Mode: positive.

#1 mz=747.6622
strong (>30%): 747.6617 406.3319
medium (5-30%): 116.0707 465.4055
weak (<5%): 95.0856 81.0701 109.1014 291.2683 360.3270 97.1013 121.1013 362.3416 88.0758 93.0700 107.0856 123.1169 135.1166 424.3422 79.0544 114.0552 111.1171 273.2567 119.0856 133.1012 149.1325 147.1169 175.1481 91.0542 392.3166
By mass alone: 116.0707 C5H10NO2+, 109.1014 C8H13+, 95.0856 C7H11+, 81.0701 C6H9+. Candidate ion formulas, none certain: C46H87N2O5+ 0.39. Elutes at 11.7 min.

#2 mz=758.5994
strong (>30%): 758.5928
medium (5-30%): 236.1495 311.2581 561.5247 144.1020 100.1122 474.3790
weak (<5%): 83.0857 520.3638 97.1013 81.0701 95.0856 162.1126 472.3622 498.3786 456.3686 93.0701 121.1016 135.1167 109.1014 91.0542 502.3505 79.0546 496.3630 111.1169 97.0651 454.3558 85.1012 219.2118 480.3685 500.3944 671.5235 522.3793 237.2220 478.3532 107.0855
By mass alone: 162.1126 C7H16NO3+, 144.1020 C7H14NO2+, 135.1167 C10H15+, 121.1016 C9H13+, 111.1169 C8H15+, 109.1014 C8H13+, 100.1122 C6H14N+, 97.1013 C7H13+, 97.0651 C6H9O+, 95.0856 C7H11+, 93.0701 C7H9+, 91.0542 C7H7+, 85.1012 C6H13+, 83.0857 C6H11+, 81.0701 C6H9+, 79.0546 C6H7+. Elutes at 11.7 min.

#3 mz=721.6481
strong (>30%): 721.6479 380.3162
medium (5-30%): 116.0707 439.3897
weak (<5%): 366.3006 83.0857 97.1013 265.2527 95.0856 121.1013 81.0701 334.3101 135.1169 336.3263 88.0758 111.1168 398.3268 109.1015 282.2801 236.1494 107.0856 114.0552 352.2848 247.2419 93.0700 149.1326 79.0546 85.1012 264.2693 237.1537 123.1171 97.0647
By mass alone: 116.0707 C5H10NO2+, 97.1013 C7H13+, 95.0856 C7H11+, 83.0857 C6H11+. Candidate ion formulas, none certain: C44H85N2O5+ 0.15. Elutes at 11.7 min.

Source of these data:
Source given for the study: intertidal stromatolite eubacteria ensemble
Instrument: Q Exactive
Preparation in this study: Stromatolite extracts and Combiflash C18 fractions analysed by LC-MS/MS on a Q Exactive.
Setting: intertidal pool
Flag: 7
Material: stromatolite
Study: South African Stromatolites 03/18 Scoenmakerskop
